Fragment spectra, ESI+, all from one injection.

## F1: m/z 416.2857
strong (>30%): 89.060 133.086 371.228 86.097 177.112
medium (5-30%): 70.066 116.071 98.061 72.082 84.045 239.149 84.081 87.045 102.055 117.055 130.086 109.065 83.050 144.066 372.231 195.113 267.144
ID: Tentative composition C18H42NO9+. (p = 0.88). RT 3.7 min.
Assigned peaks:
  m/z 83.050 C5H7O+
  m/z 87.045 C4H7O2+
  m/z 89.060 C4H9O2+
  m/z 109.065 C7H9O+
  m/z 117.055 C5H9O3+
  m/z 177.112 C8H17O4+
  m/z 239.149 C10H23O6+
  m/z 371.228 C16H35O9+

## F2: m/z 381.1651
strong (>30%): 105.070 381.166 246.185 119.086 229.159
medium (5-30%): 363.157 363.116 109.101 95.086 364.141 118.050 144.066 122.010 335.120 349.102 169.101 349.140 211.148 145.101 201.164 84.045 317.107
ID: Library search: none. No confident formula. Neutral losses: NH3 to 364.141, CH4O to 349.140. Low-mass fragments fit 169.101 C13H13+, 145.101 C11H13+, 144.066 C6H10NO3+, 119.086 C9H11+, 118.050 C4H8NO3+, 109.101 C8H13+, 105.070 C8H9+, 95.086 C7H11+, 84.045 C4H6NO+. RT 3.7 min.

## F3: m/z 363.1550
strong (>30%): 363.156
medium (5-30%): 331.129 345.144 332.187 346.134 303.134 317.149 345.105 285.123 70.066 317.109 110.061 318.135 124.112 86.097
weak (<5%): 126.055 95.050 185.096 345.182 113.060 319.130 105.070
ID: Tentative composition C18H23N2O6+. A better scan would help confirm this. (p = 0.82). RT 3.7 min.
Assigned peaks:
  m/z 70.066 C4H8N+
  m/z 86.097 C5H12N+
  m/z 95.050 C6H7O+
  m/z 105.070 C8H9+
  m/z 110.061 C6H8NO+
  m/z 113.060 C6H9O2+
  m/z 124.112 C8H14N+
  m/z 126.055 C6H8NO2+
  m/z 185.096 C13H13O+
  m/z 318.135 C17H20NO5+
  m/z 319.130 C16H19N2O5+
  m/z 331.129 C17H19N2O5+
  m/z 345.144 C18H21N2O5+
  m/z 363.156 C18H23N2O6+ (precursor)

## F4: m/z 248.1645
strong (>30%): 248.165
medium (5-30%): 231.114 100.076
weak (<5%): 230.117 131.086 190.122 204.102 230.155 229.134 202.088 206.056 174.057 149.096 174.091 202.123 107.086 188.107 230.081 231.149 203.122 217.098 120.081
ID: Tentative composition C15H22NO2+. (p = 0.89). RT 3.8 min.
Assigned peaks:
  m/z 100.076 C5H10NO+
  m/z 107.086 C8H11+
  m/z 120.081 C8H10N+
  m/z 131.086 C10H11+
  m/z 149.096 C10H13O+
  m/z 188.107 C12H14NO+
  m/z 190.122 C12H16NO+
  m/z 202.123 C13H16NO+
  m/z 204.102 C12H14NO2+
  m/z 230.155 C15H20NO+
  m/z 248.165 C15H22NO2+ (precursor)

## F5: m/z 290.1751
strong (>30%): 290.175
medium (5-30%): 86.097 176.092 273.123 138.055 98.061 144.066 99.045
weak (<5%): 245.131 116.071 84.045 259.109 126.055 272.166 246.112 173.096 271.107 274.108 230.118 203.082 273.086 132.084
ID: Tentative composition C17H24NO3+. (p = 0.82). RT 3.8 min.
Assigned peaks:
  m/z 84.045 C4H6NO+
  m/z 86.097 C5H12N+
  m/z 98.061 C5H8NO+
  m/z 99.045 C5H7O2+
  m/z 116.071 C5H10NO2+
  m/z 126.055 C6H8NO2+
  m/z 138.055 C7H8NO2+
  m/z 144.066 C6H10NO3+
  m/z 173.096 C12H13O+
  m/z 230.118 C14H16NO2+
  m/z 246.112 C14H16NO3+
  m/z 272.166 C17H22NO2+
  m/z 290.175 C17H24NO3+ (precursor)

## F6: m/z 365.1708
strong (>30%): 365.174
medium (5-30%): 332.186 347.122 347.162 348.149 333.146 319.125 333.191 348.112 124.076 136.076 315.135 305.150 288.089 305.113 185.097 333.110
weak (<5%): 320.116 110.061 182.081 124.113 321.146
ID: Tentative composition C18H25N2O6+. A better scan would help confirm this. (p = 0.78). RT 3.8 min.
Assigned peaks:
  m/z 110.061 C6H8NO+
  m/z 124.076 C7H10NO+
  m/z 124.113 C8H14N+
  m/z 136.076 C8H10NO+
  m/z 182.081 C9H12NO3+
  m/z 185.097 C13H13O+
  m/z 305.113 C15H17N2O5+
  m/z 305.150 C16H21N2O4+
  m/z 315.135 C17H19N2O4+
  m/z 321.146 C16H21N2O5+
  m/z 333.146 C17H21N2O5+
  m/z 347.162 C18H23N2O5+
  m/z 365.174 C18H25N2O6+ (precursor)

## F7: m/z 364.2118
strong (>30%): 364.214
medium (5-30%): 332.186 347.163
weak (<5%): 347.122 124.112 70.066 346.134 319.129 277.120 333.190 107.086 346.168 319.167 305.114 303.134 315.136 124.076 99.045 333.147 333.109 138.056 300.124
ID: Tentative composition C20H30NO5+. A better scan would help confirm this. RT 3.8 min.

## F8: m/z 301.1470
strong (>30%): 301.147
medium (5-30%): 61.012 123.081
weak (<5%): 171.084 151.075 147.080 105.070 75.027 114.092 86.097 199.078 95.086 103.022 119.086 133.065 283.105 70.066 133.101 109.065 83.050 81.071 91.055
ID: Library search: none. No confident formula. Low-mass fragments fit 119.086 C9H11+, 114.092 C6H12NO+, 109.065 C7H9O+, 105.070 C8H9+, 95.086 C7H11+, 91.055 C7H7+, 86.097 C5H12N+, 83.050 C5H7O+, 81.071 C6H9+. Commonly read as 91.055 (benzyl or tropylium), 86.097 (leucine or isoleucine immonium), though other structures fit. RT 3.8 min.

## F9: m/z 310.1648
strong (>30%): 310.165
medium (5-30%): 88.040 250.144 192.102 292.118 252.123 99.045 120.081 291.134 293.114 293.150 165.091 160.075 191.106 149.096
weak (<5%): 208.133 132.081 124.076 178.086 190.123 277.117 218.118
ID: Tentative composition C16H24NO5+. (p = 0.52). RT 3.8 min.
Assigned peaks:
  m/z 88.040 C3H6NO2+
  m/z 99.045 C5H7O2+
  m/z 120.081 C8H10N+
  m/z 124.076 C7H10NO+
  m/z 132.081 C9H10N+
  m/z 149.096 C10H13O+
  m/z 165.091 C10H13O2+
  m/z 178.086 C10H12NO2+
  m/z 190.123 C12H16NO+
  m/z 191.106 C12H15O2+
  m/z 192.102 C11H14NO2+
  m/z 208.133 C12H18NO2+
  m/z 218.118 C13H16NO2+
  m/z 250.144 C14H20NO3+
  m/z 252.123 C13H18NO4+
  m/z 310.165 C16H24NO5+ (precursor)

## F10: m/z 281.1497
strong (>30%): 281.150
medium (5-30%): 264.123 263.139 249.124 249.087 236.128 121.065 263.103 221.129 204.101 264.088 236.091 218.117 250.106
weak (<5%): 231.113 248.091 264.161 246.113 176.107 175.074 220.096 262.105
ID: C14H21N2O4+; most likely C14H20N2O4 as [M+H]+. No structure assigned. (p = 0.73). RT 3.8 min.
Assigned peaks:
  m/z 121.065 C8H9O+
  m/z 176.107 C11H14NO+
  m/z 221.129 C12H17N2O2+
  m/z 231.113 C13H15N2O2+
  m/z 236.128 C13H18NO3+
  m/z 246.113 C14H16NO3+
  m/z 249.124 C13H17N2O3+
  m/z 263.139 C14H19N2O3+
  m/z 264.123 C14H18NO4+
  m/z 281.150 C14H21N2O4+ (precursor)

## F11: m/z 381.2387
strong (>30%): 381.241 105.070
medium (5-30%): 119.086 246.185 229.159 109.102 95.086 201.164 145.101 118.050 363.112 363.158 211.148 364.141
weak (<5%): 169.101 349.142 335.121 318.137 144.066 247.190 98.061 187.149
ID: Tentative composition C20H33N2O5+. Another ion of the same compound would help confirm this. (p = 0.67). RT 3.8 min.
Assigned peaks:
  m/z 95.086 C7H11+
  m/z 98.061 C5H8NO+
  m/z 105.070 C8H9+
  m/z 109.102 C8H13+
  m/z 118.050 C4H8NO3+
  m/z 119.086 C9H11+
  m/z 144.066 C6H10NO3+
  m/z 145.101 C11H13+
  m/z 187.149 C14H19+
  m/z 201.164 C15H21+
  m/z 229.159 C16H21O+
  m/z 246.185 C16H24NO+
  m/z 381.241 C20H33N2O5+ (precursor)

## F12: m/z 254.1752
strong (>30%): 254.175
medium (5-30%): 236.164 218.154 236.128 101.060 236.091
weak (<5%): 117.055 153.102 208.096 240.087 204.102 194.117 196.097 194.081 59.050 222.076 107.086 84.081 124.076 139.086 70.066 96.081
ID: C14H24NO3+; most likely C14H23NO3 as [M+H]+. No structure assigned. (p = 0.72). RT 3.8 min.
Assigned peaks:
  m/z 59.050 C3H7O+
  m/z 70.066 C4H8N+
  m/z 84.081 C5H10N+
  m/z 96.081 C6H10N+
  m/z 101.060 C5H9O2+
  m/z 107.086 C8H11+
  m/z 117.055 C5H9O3+
  m/z 124.076 C7H10NO+
  m/z 196.097 C10H14NO3+
  m/z 218.154 C14H20NO+
  m/z 236.164 C14H22NO2+
  m/z 254.175 C14H24NO3+ (precursor)

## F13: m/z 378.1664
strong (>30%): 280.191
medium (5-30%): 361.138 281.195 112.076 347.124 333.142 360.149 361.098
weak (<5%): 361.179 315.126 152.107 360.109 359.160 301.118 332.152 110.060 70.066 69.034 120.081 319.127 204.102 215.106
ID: Tentative composition C18H24N3O6+. Another ion of the same compound would help confirm this. RT 3.8 min.

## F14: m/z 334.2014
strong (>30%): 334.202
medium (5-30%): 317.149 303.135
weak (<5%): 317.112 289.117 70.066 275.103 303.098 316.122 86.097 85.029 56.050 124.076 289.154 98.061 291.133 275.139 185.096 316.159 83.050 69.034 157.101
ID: Tentative composition C19H28NO4+. A better scan would help confirm this. RT 3.8 min.

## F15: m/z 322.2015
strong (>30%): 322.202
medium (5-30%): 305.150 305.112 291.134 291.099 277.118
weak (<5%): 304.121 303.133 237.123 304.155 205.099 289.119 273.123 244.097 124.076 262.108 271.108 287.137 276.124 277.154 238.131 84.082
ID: Tentative composition C18H28NO4+. This spectrum alone may not be enough to confirm it. RT 3.8 min.

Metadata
Listed for the study as a whole: Synechococcus, environmental samples
MS platform: Q Exactive
This injection: method: Pos mode, MS2
Study: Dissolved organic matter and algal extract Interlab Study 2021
Keywords: Marine water, Phytoplankton
